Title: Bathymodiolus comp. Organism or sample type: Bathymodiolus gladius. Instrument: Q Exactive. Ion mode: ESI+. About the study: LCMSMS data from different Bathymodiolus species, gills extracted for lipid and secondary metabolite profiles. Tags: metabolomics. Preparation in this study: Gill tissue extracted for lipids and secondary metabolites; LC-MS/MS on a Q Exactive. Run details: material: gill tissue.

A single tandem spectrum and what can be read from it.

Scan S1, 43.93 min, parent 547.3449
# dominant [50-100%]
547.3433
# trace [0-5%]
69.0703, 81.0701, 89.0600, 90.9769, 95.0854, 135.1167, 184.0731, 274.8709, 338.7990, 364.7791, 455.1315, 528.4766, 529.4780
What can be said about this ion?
Small ions: 95.0854 C7H11+, 89.0600 C4H9O2+, 81.0701 C6H9+, 69.0703 C5H9+. Possible markers: 89.0600 (polyethylene glycol unit).
